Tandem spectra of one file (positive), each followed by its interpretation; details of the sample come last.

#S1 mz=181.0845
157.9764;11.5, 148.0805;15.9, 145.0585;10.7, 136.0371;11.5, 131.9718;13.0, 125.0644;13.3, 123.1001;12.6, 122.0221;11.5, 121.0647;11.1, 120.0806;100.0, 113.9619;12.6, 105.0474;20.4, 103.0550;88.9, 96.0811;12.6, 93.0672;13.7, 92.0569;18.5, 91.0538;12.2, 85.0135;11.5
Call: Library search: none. No confident formula. Mass differences fit C2H4O2 to 121.0647. It comes off at 2.3 min.

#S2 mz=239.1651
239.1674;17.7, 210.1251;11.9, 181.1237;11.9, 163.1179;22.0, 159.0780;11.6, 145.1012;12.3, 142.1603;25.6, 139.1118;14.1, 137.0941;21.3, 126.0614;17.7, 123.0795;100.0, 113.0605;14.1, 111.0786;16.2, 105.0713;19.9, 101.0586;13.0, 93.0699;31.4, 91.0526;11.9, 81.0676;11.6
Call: Best ion formula, uncertain: C14H23O3+. It comes off at 2.6 min.
Peak formulas, by exact mass: 181.1237 C11H17O2+ (loss of C3H6O); 145.1012 C11H13+ (loss of C3H10O3); 139.1118 C9H15O+; 123.0795 C8H11O+; 113.0605 C6H9O2+; 105.0713 C8H9+; 101.0586 C5H9O2+; 93.0699 C7H9+; 91.0526 C7H7+

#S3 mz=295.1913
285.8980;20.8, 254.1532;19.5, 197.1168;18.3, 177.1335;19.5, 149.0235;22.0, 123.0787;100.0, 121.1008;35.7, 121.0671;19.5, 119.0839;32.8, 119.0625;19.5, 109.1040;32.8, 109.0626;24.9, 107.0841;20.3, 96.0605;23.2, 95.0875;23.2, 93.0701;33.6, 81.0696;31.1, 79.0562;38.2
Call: C17H27O4+; most likely C17H26O4 as [M+H]+. No structure assigned. Some main peaks are unassigned, so the spectrum may be mixed. It comes off at 2.8 min.

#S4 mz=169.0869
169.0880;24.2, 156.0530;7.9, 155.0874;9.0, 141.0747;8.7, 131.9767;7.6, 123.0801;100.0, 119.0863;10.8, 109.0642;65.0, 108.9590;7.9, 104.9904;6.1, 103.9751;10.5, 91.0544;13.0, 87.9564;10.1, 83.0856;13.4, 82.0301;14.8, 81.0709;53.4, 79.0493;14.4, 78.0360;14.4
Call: C9H13O3+; most likely C9H12O3 as [M+H]+. No structure assigned. It comes off at 2.4 min.
Peak formulas, by exact mass: 169.0880 precursor; 123.0801 C8H11O+ (loss of CH2O2); 109.0642 C7H9O+ (loss of C2H4O2); 91.0544 C7H7+ (loss of C2H6O3); 83.0856 C6H11+ (loss of C3H2O3); 81.0709 C6H9+ (loss of C3H4O3)

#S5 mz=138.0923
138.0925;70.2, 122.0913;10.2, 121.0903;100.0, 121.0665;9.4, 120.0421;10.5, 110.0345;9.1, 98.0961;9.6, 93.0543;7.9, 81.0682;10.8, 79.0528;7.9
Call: C8H12NO+; most likely C8H11NO as [M+H]+. No structure assigned. It comes off at 2.3 min.
Peak formulas, by exact mass: 138.0925 precursor; 121.0665 C8H9O+ (loss of NH3); 81.0682 C6H9+ (loss of C2H3NO); 79.0528 C6H7+ (loss of C2H5NO)

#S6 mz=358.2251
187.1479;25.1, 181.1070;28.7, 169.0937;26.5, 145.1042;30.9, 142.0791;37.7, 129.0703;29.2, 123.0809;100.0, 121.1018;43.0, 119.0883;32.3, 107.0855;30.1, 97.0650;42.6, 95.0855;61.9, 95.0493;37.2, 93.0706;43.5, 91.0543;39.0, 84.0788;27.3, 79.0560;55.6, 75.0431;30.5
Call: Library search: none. No confident formula. By mass alone: 121.1018 C9H13+, 93.0706 C7H9+, 79.0560 C6H7+, 75.0431 C3H7O2+. It comes off at 2.6 min.

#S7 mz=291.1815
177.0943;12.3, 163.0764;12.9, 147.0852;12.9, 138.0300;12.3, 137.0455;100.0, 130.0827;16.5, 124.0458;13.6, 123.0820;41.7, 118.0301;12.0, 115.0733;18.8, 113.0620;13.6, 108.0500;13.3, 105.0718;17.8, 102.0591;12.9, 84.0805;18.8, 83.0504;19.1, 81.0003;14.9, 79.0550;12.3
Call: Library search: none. No confident formula. By mass alone: 84.0805 C5H10N+, 79.0550 C6H7+. Commonly read as 84.0805 (lysine or pipecolate immonium), though other structures fit. It comes off at 2.4 min.

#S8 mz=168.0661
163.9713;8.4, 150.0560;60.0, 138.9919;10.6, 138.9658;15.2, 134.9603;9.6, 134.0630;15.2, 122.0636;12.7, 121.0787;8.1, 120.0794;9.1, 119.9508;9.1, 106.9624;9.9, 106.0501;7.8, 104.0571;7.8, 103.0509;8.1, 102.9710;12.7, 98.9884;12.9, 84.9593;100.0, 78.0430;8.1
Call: C8H10NO3+; most likely C8H9NO3 as [M+H]+. No structure assigned. Some main peaks are unassigned, so the spectrum may be mixed. It comes off at 0.4 min.

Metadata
Organism: Mus musculus
Acquired on: maXis
Study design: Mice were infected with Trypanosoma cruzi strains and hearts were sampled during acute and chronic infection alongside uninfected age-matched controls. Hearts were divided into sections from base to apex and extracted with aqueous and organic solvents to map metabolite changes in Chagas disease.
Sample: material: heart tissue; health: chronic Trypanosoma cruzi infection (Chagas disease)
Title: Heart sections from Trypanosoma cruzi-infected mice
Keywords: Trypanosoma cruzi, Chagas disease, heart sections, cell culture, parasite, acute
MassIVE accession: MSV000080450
